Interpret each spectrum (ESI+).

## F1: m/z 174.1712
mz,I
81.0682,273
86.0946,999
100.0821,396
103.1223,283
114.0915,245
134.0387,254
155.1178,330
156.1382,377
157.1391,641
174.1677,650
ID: Small ions: 103.1223 C5H15N2+. Retention time: 1.1 min.

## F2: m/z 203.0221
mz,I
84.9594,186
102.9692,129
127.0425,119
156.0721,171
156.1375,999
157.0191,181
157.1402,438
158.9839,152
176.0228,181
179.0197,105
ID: No annotation. Retention time: 1.3 min.

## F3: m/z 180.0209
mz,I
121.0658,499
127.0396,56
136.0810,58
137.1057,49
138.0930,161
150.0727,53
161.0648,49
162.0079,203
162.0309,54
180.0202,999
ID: Tentative composition C9H7ClNO+. Retention time: 2.4 min.

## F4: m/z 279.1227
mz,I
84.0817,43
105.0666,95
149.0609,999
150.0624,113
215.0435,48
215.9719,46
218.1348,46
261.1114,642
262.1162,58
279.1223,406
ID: Tentative composition C15H19O5+. This scan alone may not settle the call. Retention time: 3.8 min.

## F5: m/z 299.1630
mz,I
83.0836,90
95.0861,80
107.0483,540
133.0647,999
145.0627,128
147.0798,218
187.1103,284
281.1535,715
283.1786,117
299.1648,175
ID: Composition C19H23O3+; not identified further. This scan alone may not settle the call. Confidence 0.96. Retention time: 4.8 min.
Fragment ions: 95.0861 C7H11+ | 107.0483 C7H7O+ | 133.0647 C9H9O+ | 147.0798 C10H11O+ | 281.1535 C19H21O2+ | 299.1648 C19H23O3+ (precursor)

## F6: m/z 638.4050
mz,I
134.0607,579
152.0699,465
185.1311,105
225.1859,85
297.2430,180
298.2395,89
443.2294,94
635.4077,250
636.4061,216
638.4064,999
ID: Tentative composition C38H56NO7+. Confidence 0.80. Retention time: 6.0 min.
Fragment ions: 134.0607 C8H8NO+ | 152.0699 C8H10NO2+ | 297.2430 C18H33O3+ | 443.2294 C25H33NO6+• | 638.4064 C38H56NO7+ (precursor)

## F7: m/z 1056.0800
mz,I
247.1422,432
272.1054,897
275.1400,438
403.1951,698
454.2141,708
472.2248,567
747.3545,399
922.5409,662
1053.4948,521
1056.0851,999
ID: No annotation. Retention time: 6.6 min.

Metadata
Source: Homo sapiens
Acquired on: maXis impact HD
Sample: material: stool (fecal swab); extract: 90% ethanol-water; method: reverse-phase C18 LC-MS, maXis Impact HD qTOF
Dataset: American Gut Phase 1 - Metabolomics
Tags: human, stool, fecal, metabolome
Accession: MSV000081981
